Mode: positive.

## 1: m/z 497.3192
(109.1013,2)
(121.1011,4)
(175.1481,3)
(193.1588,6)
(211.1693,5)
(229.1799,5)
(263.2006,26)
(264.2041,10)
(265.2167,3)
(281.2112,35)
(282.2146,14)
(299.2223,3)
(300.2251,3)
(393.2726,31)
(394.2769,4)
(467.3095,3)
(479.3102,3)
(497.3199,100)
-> Fragments with one fitting formula: 121.1011 C9H13+, 109.1013 C8H13+. No confident formula. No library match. Retention 4.6 min.

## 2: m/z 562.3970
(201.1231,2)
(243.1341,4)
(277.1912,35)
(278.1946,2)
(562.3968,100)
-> No confident formula. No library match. Retention 4.6 min.

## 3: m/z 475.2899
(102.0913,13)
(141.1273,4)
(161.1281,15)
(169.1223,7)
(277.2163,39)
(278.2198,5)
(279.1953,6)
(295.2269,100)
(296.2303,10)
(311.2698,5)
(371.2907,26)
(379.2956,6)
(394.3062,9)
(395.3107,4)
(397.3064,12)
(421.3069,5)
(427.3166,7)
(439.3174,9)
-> Tentative composition C24H43O9+. Retention 4.6 min.
Peak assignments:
  141.1273: C9H17O+
  169.1223: C10H17O2+
  277.2163: C18H29O2+
  279.1953: C17H27O3+
  295.2269: C18H31O3+

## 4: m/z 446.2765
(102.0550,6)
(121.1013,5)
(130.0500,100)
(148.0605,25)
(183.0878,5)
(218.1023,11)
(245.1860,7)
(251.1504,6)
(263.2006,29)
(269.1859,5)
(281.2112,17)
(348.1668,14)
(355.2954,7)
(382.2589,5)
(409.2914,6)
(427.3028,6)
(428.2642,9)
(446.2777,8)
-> Fragments with one fitting formula: 130.0500 C5H8NO3+, 102.0550 C4H8NO2+. No confident formula. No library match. Retention 4.7 min.

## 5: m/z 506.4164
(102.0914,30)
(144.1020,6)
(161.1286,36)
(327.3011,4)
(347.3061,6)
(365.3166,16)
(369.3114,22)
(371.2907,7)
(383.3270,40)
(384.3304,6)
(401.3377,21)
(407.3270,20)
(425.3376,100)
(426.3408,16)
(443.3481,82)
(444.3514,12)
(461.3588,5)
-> Fragments with one fitting formula: 161.1286 C7H17N2O2+, 144.1020 C7H14NO2+, 102.0914 C5H12NO+. No confident formula. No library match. Retention 4.7 min.

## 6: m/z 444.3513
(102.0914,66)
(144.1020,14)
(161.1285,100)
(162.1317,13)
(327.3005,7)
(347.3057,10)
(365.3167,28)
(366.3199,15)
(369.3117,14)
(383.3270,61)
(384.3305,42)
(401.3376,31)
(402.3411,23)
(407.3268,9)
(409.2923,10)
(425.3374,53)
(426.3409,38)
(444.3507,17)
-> Neutral losses: H2O to 426.3409, C2H2O to 402.3411, C2H4O2 to 384.3305. Fragments with one fitting formula: 161.1285 C7H17N2O2+, 144.1020 C7H14NO2+, 102.0914 C5H12NO+. No confident formula. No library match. Retention 4.7 min.

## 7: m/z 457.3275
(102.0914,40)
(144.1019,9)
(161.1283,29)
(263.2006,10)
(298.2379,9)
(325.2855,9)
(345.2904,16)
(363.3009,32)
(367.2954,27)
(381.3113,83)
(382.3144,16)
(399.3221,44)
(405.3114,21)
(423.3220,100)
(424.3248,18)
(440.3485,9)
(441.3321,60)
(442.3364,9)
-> Fragments with one fitting formula: 102.0914 C5H12NO+. Ranked ion formulas (unconfirmed): C24H45N2O6+ 0.34. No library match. Retention 4.7 min.

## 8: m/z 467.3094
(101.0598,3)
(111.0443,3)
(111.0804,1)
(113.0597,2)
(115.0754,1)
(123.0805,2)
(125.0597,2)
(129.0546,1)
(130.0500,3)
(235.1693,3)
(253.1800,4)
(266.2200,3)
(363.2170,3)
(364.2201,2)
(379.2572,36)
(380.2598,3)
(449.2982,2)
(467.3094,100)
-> Tentative composition C23H44N2NaO6+. This ion alone may not settle the call. Retention 4.8 min.
Peak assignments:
  101.0598: C5H9O2+
  111.0443: C6H7O2+
  113.0597: C6H9O2+
  123.0805: C8H11O+
  125.0597: C7H9O2+
  130.0500: C5H8NO3+
  235.1693: C15H23O2+
  253.1800: C15H25O3+
  449.2982: C23H42N2NaO5+ loss of H2O
  467.3094: C23H44N2NaO6+ precursor

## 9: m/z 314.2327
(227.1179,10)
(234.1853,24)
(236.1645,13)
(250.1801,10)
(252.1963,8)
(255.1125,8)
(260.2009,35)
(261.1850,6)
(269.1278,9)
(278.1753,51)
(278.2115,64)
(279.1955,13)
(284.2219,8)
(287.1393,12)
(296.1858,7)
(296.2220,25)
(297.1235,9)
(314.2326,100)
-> Tentative composition C17H32NO4+. Retention 4.8 min.
Peak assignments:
  234.1853: C15H24NO+ loss of C2H8O3
  236.1645: C14H22NO2+ loss of C3H10O2
  250.1801: C15H24NO2+ loss of C2H8O2
  252.1963: C15H26NO2+ loss of C2H6O2
  260.2009: C17H26NO+ loss of 3 H2O
  261.1850: C17H25O2+ loss of 2 H2O + NH3
  278.2115: C17H28NO2+ loss of 2 H2O
  279.1955: C17H27O3+ loss of H2O + NH3
  284.2219: C16H30NO3+ loss of CH2O
  296.2220: C17H30NO3+ loss of H2O
  314.2326: C17H32NO4+ precursor

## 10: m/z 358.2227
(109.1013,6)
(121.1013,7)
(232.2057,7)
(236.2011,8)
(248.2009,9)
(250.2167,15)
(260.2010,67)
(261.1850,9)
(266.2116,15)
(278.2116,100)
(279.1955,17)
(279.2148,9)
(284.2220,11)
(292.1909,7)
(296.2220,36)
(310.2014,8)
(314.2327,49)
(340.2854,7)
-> Tentative composition C18H32NO6+. Retention 4.8 min.
Peak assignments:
  109.1013: C8H13+
  121.1013: C9H13+
  232.2057: C16H26N+
  236.2011: C15H26NO+
  248.2009: C16H26NO+
  250.2167: C16H28NO+
  260.2010: C17H26NO+ loss of CH6O5
  261.1850: C17H25O2+ loss of CH7NO4
  266.2116: C16H28NO2+ loss of C2H4O4
  278.2116: C17H28NO2+ loss of CH4O4
  279.1955: C17H27O3+ loss of CH5NO3
  284.2220: C16H30NO3+ loss of C2H2O3
  292.1909: C17H26NO3+ loss of CH6O3
  296.2220: C17H30NO3+ loss of CH2O3
  310.2014: C17H28NO4+ loss of CH4O2
  314.2327: C17H32NO4+ loss of CO2

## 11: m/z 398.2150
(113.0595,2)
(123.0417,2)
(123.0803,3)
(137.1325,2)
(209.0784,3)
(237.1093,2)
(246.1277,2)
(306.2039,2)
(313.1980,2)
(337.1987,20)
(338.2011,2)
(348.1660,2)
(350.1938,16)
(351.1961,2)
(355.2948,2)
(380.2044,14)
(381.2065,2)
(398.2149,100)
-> Tentative composition C18H33NNaO7+. Retention 4.8 min.
Peak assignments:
  113.0595: C6H9O2+
  123.0417: C5H8NaO2+
  123.0803: C8H11O+
  137.1325: C10H17+
  209.0784: C9H14NaO4+
  237.1093: C11H18NaO4+
  306.2039: C16H29NNaO3+ loss of C2H4O4
  313.1980: C15H30NaO5+ loss of C3H3NO2
  337.1987: C17H30NaO5+ loss of CH3NO2
  350.1938: C17H29NNaO5+ loss of CH4O2
  380.2044: C18H31NNaO6+ loss of H2O
  398.2149: C18H33NNaO7+ precursor

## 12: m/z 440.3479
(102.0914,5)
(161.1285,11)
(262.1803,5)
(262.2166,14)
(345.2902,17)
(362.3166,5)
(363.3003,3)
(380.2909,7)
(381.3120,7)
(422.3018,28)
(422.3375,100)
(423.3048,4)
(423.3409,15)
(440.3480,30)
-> Tentative composition C24H46N3O4+. Class: Carboxylic acids and derivatives. Retention 4.8 min.
Peak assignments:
  102.0914: C5H12NO+
  161.1285: C7H17N2O2+
  262.2166: C17H28NO+
  345.2902: C22H37N2O+ loss of C2H9NO3
  362.3166: C22H40N3O+ loss of C2H6O3
  380.2909: C21H38N3O3+ loss of C3H8O
  381.3120: C22H41N2O3+ loss of C2H5NO
  422.3375: C24H44N3O3+ loss of H2O
  440.3480: C24H46N3O4+ precursor

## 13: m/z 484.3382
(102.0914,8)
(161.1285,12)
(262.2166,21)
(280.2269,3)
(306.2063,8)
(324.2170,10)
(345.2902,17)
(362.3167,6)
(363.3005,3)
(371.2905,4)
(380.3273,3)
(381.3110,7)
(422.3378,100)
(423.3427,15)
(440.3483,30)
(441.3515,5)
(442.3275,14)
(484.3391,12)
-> Neutral losses: C2H2O to 442.3275, CO2 to 440.3483. Ranked ion formulas (unconfirmed): C25H46N3O6+ 0.59. The first would be C25H45N3O6 as [M+H]+. Under C25H46N3O6+: assigned ions: 442.3275 C23H44N3O5+, 440.3483 C24H46N3O4+, 422.3378 C24H44N3O3+, 381.3110 C22H41N2O3+, 371.2905 C20H39N2O4+, 362.3167 C22H40N3O+, 345.2902 C22H37N2O+, 324.2170 C18H30NO4+, 306.2063 C18H28NO3+, 262.2166 C17H28NO+, 161.1285 C7H17N2O2+, 102.0914 C5H12NO+. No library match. Retention 4.8 min.

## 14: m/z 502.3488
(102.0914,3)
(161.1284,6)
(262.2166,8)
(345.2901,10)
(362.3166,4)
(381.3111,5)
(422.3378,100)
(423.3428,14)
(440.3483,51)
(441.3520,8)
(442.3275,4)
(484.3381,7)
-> Ranked ion formulas (unconfirmed): C25H48N3O7+ 0.22. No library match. Retention 4.9 min.

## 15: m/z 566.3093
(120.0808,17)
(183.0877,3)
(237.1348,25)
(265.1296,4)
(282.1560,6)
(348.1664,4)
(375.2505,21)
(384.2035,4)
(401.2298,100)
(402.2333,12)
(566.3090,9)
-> Tentative composition C29H40N7O5+. Retention 4.9 min.
Peak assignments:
  120.0808: C8H10N+
  237.1348: C11H17N4O2+
  282.1560: C12H20N5O3+
  348.1664: C16H22N5O4+
  375.2505: C19H31N6O2+
  401.2298: C20H29N6O3+
  566.3090: C29H40N7O5+ precursor

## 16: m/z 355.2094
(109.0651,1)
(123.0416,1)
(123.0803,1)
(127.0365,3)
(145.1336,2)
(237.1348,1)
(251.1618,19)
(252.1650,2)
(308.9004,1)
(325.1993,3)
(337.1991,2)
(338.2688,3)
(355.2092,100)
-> Tentative composition C19H31O6+. A better scan would help confirm this. Retention 4.9 min.

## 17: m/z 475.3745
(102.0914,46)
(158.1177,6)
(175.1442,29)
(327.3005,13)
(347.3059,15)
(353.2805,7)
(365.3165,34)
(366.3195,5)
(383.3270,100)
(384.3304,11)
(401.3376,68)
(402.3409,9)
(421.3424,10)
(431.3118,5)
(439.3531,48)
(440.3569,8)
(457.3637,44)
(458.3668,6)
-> Neutral losses: H2O to 457.3637, 2 H2O to 439.3531, 3 H2O to 421.3424. Ranked ion formulas (unconfirmed): C25H51N2O6+ 0.78. The first would be C25H50N2O6 as [M+H]+. Under C25H51N2O6+: fragment formulas: 457.3637 C25H49N2O5+, 439.3531 C25H47N2O4+, 431.3118 C22H43N2O6+, 421.3424 C25H45N2O3+, 401.3376 C22H45N2O4+, 383.3270 C22H43N2O3+, 365.3165 C22H41N2O2+, 347.3059 C22H39N2O+, 327.3005 C19H39N2O2+, 175.1442 C8H19N2O2+, 158.1177 C8H16NO2+, 102.0914 C5H12NO+. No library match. Retention 4.9 min.

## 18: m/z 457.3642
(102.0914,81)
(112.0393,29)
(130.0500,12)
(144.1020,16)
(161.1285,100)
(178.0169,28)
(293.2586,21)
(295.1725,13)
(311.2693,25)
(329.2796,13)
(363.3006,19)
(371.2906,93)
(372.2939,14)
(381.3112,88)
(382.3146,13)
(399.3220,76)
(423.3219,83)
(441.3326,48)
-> Fragments with one fitting formula: 161.1285 C7H17N2O2+, 144.1020 C7H14NO2+, 130.0500 C5H8NO3+, 112.0393 C5H6NO2+, 102.0914 C5H12NO+. Ranked ion formulas (unconfirmed): C25H49N2O5+ 0.48. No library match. Retention 4.9 min.

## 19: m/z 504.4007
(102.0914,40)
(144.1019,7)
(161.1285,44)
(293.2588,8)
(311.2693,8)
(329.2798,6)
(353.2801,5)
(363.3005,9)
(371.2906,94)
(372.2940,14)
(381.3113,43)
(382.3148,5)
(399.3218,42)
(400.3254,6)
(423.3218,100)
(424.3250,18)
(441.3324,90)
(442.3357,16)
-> Tentative composition C26H54N3O6+. Retention 5.0 min.
Peak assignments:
  102.0914: C5H12NO+
  144.1019: C7H14NO2+
  161.1285: C7H17N2O2+
  311.2693: C18H35N2O2+
  329.2798: C18H37N2O3+
  371.2906: C20H39N2O4+
  399.3218: C22H43N2O4+
  423.3218: C24H43N2O4+ loss of C2H11NO2
  441.3324: C24H45N2O5+ loss of C2H9NO

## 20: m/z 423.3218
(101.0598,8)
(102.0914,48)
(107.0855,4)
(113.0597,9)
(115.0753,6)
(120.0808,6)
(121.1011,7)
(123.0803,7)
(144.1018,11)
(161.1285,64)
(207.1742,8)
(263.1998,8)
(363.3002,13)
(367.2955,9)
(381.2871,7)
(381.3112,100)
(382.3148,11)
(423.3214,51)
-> Tentative composition C24H43N2O4+. Retention 5.0 min.
Peak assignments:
  101.0598: C5H9O2+
  102.0914: C5H12NO+
  107.0855: C8H11+
  113.0597: C6H9O2+
  115.0753: C6H11O2+
  120.0808: C8H10N+
  121.1011: C9H13+
  123.0803: C8H11O+
  144.1018: C7H14NO2+
  161.1285: C7H17N2O2+
  207.1742: C14H23O+
  263.1998: C17H27O2+
  363.3002: C22H39N2O2+ loss of C2H4O2
  367.2955: C21H39N2O3+ loss of C3H4O
  381.3112: C22H41N2O3+ loss of C2H2O
  423.3214: C24H43N2O4+ precursor

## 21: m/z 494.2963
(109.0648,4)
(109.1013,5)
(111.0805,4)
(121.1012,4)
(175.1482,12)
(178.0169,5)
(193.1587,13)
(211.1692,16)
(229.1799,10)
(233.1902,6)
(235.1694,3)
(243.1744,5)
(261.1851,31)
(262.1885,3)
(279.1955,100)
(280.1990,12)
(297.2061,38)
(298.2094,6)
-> Likely formula C23H40O10 ([M+NH4]+, ion C23H44NO10+). Retention 5.0 min.

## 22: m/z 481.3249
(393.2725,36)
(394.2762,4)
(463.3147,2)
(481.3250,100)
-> Likely formula C24H46N2O6 ([M+Na]+, ion C24H46N2NaO6+). This ion alone may not settle the call. Retention 5.0 min.
Peak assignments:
  393.2725: C20H38N2NaO4+ loss of C4H8O2
  463.3147: C24H44N2NaO5+ loss of H2O
  481.3250: C24H46N2NaO6+ precursor

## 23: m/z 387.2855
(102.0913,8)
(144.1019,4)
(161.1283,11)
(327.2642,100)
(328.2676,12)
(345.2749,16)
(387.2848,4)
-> Likely formula C20H38N2O5 ([M+H]+, ion C20H39N2O5+). A better scan would help confirm this. Retention 5.1 min.
Peak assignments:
  102.0913: C5H12NO+
  144.1019: C7H14NO2+
  161.1283: C7H17N2O2+
  327.2642: C18H35N2O3+ loss of C2H4O2
  345.2749: C18H37N2O4+ loss of C2H2O
  387.2848: C20H39N2O5+ precursor

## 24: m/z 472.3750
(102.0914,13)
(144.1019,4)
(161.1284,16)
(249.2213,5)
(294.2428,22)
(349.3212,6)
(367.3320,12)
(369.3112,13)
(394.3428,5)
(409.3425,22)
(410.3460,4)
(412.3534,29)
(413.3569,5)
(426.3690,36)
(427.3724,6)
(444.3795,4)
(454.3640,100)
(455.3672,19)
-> Tentative composition C25H50N3O5+. Retention 5.2 min.
Peak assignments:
  102.0914: C5H12NO+
  161.1284: C7H17N2O2+
  249.2213: C17H29O+
  294.2428: C18H32NO2+
  349.3212: C22H41N2O+
  367.3320: C22H43N2O2+
  369.3112: C21H41N2O3+
  394.3428: C23H44N3O2+ loss of C2H6O3
  409.3425: C24H45N2O3+ loss of CH5NO2
  412.3534: C23H46N3O3+ loss of C2H4O2
  426.3690: C24H48N3O3+ loss of CH2O2
  454.3640: C25H48N3O4+ loss of H2O

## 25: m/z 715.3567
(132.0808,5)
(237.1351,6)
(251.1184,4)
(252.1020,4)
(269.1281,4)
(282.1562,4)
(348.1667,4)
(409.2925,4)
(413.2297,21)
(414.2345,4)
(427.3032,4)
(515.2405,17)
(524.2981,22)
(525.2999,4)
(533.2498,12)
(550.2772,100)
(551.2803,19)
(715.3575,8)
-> Likely formula C37H46N8O7 ([M+H]+, ion C37H47N8O7+). Retention 5.2 min.
Peak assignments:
  132.0808: C9H10N+
  237.1351: C11H17N4O2+
  269.1281: C16H17N2O2+
  348.1667: C16H22N5O4+
  533.2498: C28H33N6O5+
  715.3575: C37H47N8O7+ precursor

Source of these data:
Sample origin: Streptomyces sp.
Acquired on: Q Exactive
Preparation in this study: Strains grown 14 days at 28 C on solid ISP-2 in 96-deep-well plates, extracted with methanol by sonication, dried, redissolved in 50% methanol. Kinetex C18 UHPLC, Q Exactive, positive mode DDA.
Material: culture extract
Time: 14 days
Method: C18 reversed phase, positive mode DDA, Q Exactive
Extract: methanol
Medium: ISP-2 agar
Study: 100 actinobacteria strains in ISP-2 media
